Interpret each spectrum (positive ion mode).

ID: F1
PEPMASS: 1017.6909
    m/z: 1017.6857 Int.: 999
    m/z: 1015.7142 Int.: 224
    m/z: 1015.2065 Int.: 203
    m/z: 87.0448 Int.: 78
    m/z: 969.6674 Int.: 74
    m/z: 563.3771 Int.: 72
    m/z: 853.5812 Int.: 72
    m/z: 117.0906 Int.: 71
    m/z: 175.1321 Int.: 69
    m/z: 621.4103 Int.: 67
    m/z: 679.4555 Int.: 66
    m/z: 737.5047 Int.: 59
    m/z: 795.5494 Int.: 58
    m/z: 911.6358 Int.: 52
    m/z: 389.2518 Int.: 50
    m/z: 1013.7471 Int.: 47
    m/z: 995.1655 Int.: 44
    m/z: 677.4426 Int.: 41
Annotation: Low-mass fragments fit 87.0448 C4H7O2+. Formula: undetermined. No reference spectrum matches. Elutes at 10.2 min.

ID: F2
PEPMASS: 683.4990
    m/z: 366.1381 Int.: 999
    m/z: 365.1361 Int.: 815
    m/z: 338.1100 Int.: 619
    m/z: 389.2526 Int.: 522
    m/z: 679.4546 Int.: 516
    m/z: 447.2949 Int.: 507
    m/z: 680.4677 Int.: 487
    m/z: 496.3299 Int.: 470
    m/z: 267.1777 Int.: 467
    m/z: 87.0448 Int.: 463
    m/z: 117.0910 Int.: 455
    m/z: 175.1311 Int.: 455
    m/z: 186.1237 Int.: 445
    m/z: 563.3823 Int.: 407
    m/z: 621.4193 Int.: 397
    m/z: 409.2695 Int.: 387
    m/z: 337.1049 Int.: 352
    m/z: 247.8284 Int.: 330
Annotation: Low-mass fragments fit 117.0910 C6H13O2+, 87.0448 C4H7O2+. Formula: undetermined. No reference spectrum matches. Elutes at 10.2 min.

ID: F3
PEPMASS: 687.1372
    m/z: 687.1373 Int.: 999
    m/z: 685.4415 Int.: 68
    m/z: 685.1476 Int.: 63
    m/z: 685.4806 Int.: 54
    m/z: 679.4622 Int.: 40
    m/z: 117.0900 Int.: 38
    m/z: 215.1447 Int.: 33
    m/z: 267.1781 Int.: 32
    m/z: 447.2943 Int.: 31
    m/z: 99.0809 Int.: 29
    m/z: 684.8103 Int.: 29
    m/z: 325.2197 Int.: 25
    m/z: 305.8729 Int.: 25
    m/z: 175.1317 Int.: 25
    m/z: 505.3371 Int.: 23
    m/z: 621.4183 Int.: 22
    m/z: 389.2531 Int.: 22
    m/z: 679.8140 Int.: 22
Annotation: Low-mass fragments fit 99.0809 C6H11O+. Formula: undetermined. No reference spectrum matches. Elutes at 10.2 min.

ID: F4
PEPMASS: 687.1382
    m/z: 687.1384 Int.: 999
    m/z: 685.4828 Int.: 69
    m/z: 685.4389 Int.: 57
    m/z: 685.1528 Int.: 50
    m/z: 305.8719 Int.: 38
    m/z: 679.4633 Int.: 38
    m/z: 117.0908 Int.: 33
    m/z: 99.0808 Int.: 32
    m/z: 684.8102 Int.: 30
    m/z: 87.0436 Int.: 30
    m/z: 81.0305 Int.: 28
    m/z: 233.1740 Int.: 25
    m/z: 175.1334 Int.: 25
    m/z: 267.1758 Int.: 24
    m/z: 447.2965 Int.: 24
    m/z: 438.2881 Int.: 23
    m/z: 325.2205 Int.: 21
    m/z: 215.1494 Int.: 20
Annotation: Low-mass fragments fit 99.0808 C6H11O+, 87.0436 C4H7O2+. Formula: undetermined. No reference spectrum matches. Elutes at 10.2 min.

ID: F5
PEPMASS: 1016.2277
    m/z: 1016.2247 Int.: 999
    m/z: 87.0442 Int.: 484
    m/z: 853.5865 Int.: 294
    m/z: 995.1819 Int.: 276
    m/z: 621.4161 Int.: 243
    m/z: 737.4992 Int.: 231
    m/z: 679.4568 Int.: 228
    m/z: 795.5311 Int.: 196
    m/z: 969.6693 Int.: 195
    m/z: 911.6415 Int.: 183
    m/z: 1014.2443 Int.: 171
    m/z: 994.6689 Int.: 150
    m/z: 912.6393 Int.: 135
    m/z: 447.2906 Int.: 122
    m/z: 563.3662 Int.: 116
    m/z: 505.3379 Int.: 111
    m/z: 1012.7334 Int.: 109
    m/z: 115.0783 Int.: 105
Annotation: Low-mass fragments fit 87.0442 C4H7O2+. Formula: undetermined. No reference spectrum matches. Elutes at 10.2 min.

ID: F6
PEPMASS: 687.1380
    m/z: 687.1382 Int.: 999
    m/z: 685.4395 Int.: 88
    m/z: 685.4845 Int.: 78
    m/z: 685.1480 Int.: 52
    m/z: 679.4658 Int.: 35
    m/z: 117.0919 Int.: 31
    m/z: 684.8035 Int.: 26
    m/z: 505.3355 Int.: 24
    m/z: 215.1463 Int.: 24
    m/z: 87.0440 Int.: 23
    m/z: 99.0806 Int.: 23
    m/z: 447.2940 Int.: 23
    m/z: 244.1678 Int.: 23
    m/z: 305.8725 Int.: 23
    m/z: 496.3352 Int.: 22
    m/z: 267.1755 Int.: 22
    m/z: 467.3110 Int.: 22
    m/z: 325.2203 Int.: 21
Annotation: Low-mass fragments fit 99.0806 C6H11O+, 87.0440 C4H7O2+. Formula: undetermined. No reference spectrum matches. Elutes at 10.2 min.

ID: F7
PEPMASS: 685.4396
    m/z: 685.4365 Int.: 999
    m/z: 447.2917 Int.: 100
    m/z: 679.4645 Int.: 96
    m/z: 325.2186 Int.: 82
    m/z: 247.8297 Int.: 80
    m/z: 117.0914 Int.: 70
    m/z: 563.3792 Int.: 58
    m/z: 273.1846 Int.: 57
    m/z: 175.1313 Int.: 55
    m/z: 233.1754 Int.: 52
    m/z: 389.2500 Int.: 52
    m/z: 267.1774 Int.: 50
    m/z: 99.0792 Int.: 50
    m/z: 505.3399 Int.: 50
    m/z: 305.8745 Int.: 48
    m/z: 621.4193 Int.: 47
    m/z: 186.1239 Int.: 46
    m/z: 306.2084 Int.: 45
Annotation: Tentative composition C42H63NaO4P+. This ion alone may not settle the call. Elutes at 10.2 min.

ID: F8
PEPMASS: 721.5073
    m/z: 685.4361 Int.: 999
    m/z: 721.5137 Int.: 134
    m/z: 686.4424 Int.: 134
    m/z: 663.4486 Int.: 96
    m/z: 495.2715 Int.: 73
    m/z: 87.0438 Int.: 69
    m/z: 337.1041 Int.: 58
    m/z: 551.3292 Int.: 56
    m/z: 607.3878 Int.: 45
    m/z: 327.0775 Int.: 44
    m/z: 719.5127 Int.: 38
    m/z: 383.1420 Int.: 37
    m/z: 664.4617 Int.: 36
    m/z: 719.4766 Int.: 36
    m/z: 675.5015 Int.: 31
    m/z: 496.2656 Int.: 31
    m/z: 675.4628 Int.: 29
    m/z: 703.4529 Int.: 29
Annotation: Tentative composition C44H70N2O4P+. This ion alone may not settle the call. Some main peaks are unassigned, so the spectrum may be mixed. Elutes at 10.2 min.

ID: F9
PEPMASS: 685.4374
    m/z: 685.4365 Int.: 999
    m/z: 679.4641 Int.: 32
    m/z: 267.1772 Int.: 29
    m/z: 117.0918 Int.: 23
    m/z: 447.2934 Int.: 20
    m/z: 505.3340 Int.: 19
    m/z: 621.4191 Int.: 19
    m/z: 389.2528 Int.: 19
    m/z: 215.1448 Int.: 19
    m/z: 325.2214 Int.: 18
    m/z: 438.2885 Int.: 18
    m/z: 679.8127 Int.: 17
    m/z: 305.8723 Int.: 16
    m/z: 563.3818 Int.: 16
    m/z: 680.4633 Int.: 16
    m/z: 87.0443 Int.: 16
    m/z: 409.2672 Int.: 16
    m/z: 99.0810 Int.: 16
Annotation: Tentative composition C42H63NaO4P+. This ion alone may not settle the call. Elutes at 10.3 min.

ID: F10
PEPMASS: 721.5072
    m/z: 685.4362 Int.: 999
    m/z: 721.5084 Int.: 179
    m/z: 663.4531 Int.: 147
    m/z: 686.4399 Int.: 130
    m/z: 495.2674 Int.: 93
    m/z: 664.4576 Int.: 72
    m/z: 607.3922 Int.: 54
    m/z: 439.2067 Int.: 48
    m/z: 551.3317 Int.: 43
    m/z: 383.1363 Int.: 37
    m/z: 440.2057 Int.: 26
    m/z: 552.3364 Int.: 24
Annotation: Tentative composition C44H70N2O4P+. This ion alone may not settle the call. Some main peaks are unassigned, so the spectrum may be mixed. Elutes at 10.3 min.

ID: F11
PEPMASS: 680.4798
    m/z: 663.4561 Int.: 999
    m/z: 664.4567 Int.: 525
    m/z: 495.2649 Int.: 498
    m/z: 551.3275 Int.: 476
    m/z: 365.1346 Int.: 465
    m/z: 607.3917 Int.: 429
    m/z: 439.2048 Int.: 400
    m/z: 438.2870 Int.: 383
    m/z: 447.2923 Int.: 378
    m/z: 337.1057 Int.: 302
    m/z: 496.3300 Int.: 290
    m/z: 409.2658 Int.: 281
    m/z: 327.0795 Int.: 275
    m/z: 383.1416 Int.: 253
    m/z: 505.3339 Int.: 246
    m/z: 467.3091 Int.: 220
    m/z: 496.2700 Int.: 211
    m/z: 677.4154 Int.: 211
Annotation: Likely Tris(2,4-di-tert-butylphenyl)phosphate, CC(C)(C)c1ccc(OP(=O)(Oc2ccc(C(C)(C)C)cc2C(C)(C)C)Oc2ccc(C(C)(C)C)cc2C(C)(C)C)c(C(C)(C)C)c1 (C42H63O4P, [M+NH4]+). (p = 0.79). Elutes at 10.3 min.
Candidates for C42H63O4P [M+NH4]+, with the chance of each: Tris(2,4-di-tert-butylphenyl)phosphate, CC(C)(C)c1ccc(OP(=O)(Oc2ccc(C(C)(C)C)cc2C(C)(C)C)Oc2ccc(C(C)(C)C)cc2C(C)(C)C)c(C(C)(C)C)c1 79%; something else 21%
Peak assignments: 664.4567 C42H65O4P+•; 663.4561 C42H64O4P+; 607.3917 C38H56O4P+; 551.3275 C34H48O4P+; 495.2649 C30H40O4P+; 439.2048 C26H32O4P+; 438.2870 C25H43O4P+•; 383.1416 C22H24O4P+

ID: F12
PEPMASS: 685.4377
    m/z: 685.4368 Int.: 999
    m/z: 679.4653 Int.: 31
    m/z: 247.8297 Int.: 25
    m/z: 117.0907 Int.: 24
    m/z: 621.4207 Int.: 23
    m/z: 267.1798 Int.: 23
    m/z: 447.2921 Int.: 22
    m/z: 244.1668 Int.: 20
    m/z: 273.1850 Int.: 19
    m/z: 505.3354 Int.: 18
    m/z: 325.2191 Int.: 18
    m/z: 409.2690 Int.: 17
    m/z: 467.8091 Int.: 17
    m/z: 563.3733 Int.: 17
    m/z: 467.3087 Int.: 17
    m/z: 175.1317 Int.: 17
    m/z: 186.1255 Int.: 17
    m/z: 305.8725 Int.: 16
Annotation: Tentative composition C42H63NaO4P+. This ion alone may not settle the call. Elutes at 10.3 min.

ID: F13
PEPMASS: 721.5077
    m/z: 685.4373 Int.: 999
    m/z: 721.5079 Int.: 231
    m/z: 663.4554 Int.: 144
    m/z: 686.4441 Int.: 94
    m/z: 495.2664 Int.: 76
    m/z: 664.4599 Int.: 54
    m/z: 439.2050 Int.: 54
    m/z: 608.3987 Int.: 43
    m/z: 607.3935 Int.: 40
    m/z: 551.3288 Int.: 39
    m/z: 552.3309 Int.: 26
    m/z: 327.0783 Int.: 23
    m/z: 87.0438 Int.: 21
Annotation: Tentative composition C44H70N2O4P+. This ion alone may not settle the call. Some main peaks are unassigned, so the spectrum may be mixed. Elutes at 10.3 min.

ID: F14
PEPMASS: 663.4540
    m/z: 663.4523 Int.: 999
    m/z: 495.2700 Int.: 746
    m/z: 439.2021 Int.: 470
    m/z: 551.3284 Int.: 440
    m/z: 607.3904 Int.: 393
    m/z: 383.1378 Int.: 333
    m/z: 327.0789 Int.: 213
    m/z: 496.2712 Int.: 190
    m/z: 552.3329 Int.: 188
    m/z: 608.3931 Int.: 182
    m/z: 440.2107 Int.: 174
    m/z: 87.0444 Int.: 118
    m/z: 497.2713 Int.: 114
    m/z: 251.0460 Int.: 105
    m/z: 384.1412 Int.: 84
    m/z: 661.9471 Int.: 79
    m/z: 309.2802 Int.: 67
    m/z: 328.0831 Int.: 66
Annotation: Likely Tris(2,4-di-tert-butylphenyl)phosphate, CC(C)(C)c1ccc(OP(=O)(Oc2ccc(C(C)(C)C)cc2C(C)(C)C)Oc2ccc(C(C)(C)C)cc2C(C)(C)C)c(C(C)(C)C)c1 (C42H63O4P, [M+H]+). Elutes at 10.3 min.

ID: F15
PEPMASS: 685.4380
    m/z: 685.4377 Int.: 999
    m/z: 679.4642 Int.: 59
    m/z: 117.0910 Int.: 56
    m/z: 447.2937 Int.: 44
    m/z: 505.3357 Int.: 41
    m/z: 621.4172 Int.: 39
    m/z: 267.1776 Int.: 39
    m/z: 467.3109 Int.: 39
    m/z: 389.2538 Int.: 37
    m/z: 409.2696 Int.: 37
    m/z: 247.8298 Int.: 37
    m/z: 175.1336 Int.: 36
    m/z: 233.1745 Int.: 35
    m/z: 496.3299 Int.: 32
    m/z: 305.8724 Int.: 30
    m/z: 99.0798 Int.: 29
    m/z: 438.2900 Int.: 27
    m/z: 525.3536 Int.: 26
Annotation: Tentative composition C42H63NaO4P+. This ion alone may not settle the call. Elutes at 10.3 min.

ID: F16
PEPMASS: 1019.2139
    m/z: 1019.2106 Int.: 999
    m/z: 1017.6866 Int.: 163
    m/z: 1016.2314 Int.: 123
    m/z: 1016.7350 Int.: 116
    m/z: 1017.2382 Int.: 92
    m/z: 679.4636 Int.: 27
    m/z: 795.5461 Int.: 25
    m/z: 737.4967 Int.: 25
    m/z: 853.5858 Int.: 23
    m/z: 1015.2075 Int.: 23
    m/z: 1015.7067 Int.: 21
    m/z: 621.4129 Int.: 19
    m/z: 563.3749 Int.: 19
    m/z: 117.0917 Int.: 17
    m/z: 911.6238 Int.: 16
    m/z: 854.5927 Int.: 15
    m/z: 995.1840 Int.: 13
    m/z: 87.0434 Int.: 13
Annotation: Low-mass fragments fit 117.0917 C6H13O2+, 87.0434 C4H7O2+. Formula: undetermined. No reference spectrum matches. Elutes at 10.3 min.

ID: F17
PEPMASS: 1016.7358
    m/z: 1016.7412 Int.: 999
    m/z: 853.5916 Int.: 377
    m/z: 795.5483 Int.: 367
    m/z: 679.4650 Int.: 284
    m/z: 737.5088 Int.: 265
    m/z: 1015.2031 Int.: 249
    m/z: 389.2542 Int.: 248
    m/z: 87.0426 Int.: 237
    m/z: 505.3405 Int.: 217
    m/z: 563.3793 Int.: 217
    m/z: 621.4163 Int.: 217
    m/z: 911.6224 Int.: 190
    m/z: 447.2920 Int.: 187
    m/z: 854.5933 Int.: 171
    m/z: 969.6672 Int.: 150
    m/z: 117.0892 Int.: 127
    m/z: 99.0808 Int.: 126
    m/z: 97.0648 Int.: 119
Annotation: Low-mass fragments fit 99.0808 C6H11O+, 97.0648 C6H9O+. Formula: undetermined. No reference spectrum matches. Elutes at 10.3 min.

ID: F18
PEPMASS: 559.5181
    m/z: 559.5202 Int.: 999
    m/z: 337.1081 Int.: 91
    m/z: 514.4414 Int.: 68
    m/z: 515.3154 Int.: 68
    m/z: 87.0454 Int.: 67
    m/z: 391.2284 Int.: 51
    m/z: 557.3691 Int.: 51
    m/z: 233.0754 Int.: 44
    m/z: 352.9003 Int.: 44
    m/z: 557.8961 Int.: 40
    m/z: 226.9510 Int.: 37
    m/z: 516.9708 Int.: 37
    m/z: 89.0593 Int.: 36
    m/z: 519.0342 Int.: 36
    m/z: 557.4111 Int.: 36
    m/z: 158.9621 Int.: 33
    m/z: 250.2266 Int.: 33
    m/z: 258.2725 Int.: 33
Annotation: Ion formula C34H68N2NaO2+; adduct and structure open. This ion alone may not settle the call. Elutes at 10.4 min.

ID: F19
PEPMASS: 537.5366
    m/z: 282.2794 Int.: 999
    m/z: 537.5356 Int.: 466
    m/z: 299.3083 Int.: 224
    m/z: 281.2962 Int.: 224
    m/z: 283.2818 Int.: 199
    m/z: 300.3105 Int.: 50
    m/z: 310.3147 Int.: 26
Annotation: [M+H]+ of C34H68N2O2; a weak lead is N-[2-(hexadecanoylamino)ethyl]hexadecanamide, CCCCCCCCCCCCCCCC(=O)NCCNC(=O)CCCCCCCCCCCCCCC or something close to it. A better scan would help confirm this. (p = 0.70). Elutes at 10.4 min.
Candidates for C34H68N2O2 [M+H]+, with the chance of each: N-[2-(hexadecanoylamino)ethyl]hexadecanamide, CCCCCCCCCCCCCCCC(=O)NCCNC(=O)CCCCCCCCCCCCCCC 70%; something else 30%
Peak assignments: 537.5356 C34H69N2O2+ (precursor); 282.2794 C18H36NO+; 281.2962 C18H37N2+

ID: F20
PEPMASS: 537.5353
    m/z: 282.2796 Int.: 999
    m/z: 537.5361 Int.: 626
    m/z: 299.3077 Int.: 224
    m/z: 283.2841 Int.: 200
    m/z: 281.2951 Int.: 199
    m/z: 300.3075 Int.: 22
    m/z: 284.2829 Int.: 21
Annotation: [M+H]+ of C34H68N2O2; a weak lead is N-[2-(hexadecanoylamino)ethyl]hexadecanamide, CCCCCCCCCCCCCCCC(=O)NCCNC(=O)CCCCCCCCCCCCCCC or something close to it. Class: Fatty Acyls. (p = 0.68). Elutes at 10.4 min.
Candidates for C34H68N2O2 [M+H]+, with the chance of each: N-[2-(hexadecanoylamino)ethyl]hexadecanamide, CCCCCCCCCCCCCCCC(=O)NCCNC(=O)CCCCCCCCCCCCCCC 68%; something else 32%
Peak assignments: 537.5361 C34H69N2O2+ (precursor); 282.2796 C18H36NO+; 281.2951 C18H37N2+

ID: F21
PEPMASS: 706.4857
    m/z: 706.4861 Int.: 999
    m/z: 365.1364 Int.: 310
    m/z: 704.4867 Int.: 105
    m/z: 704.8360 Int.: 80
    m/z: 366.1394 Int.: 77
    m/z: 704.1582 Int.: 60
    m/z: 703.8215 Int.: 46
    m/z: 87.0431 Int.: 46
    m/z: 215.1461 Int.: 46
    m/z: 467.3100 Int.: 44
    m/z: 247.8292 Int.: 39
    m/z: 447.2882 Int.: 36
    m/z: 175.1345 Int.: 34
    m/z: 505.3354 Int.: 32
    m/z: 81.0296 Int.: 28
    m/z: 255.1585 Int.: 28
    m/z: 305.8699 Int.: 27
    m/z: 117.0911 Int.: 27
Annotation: Low-mass fragments fit 117.0911 C6H13O2+, 87.0431 C4H7O2+. Formula: undetermined. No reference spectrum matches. Elutes at 10.5 min.

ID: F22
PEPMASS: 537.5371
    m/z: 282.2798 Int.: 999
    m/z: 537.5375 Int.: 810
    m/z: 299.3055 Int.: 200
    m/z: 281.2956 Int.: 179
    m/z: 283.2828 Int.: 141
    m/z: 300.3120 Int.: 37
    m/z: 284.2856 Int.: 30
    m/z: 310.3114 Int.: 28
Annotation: [M+H]+ of C34H68N2O2; a weak lead is N-[2-(hexadecanoylamino)ethyl]hexadecanamide, CCCCCCCCCCCCCCCC(=O)NCCNC(=O)CCCCCCCCCCCCCCC or something close to it. (p = 0.68). Elutes at 10.5 min.
Candidates for C34H68N2O2 [M+H]+, with the chance of each: N-[2-(hexadecanoylamino)ethyl]hexadecanamide, CCCCCCCCCCCCCCCC(=O)NCCNC(=O)CCCCCCCCCCCCCCC 68%; something else 32%
Peak assignments: 537.5375 C34H69N2O2+ (precursor); 299.3055 C18H39N2O+; 282.2798 C18H36NO+; 281.2956 C18H37N2+

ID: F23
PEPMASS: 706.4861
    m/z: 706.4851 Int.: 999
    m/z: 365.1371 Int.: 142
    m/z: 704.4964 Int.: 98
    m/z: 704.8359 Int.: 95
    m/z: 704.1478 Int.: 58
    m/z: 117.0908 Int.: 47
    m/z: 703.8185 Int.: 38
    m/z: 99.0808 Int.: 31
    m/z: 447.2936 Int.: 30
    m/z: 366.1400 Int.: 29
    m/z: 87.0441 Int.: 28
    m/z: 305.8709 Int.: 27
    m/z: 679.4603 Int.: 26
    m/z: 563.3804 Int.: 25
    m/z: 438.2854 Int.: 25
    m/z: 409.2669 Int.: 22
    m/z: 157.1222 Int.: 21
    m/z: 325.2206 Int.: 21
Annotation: Low-mass fragments fit 157.1222 C9H17O2+, 99.0808 C6H11O+, 87.0441 C4H7O2+. Formula: undetermined. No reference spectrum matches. Elutes at 10.5 min.

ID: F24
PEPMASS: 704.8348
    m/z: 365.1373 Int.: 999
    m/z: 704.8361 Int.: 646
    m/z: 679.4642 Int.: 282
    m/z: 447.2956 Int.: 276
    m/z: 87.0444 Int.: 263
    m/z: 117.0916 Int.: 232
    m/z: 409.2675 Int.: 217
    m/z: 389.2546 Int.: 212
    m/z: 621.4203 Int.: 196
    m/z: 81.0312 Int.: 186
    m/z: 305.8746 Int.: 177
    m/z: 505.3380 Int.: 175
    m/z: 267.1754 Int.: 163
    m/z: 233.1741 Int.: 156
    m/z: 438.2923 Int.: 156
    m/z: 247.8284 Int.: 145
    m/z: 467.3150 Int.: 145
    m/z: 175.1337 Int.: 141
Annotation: Low-mass fragments fit 117.0916 C6H13O2+, 87.0444 C4H7O2+. Formula: undetermined. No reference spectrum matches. Elutes at 10.5 min.

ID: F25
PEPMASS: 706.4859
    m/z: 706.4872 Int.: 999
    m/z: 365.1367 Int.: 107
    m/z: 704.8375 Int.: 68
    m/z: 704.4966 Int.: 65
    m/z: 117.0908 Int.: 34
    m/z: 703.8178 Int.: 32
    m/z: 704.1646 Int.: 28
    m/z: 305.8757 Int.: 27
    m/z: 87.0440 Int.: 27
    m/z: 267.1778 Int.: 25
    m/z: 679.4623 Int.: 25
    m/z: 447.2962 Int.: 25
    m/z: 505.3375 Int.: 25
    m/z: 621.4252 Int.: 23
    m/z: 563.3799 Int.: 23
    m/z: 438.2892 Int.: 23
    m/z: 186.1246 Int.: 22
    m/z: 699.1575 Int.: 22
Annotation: Low-mass fragments fit 87.0440 C4H7O2+. Formula: undetermined. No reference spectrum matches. Elutes at 10.5 min.

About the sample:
Species: Homo sapiens
Mass spectrometer: maXis
Material: feces
Dataset: Danone fermentation study
MassIVE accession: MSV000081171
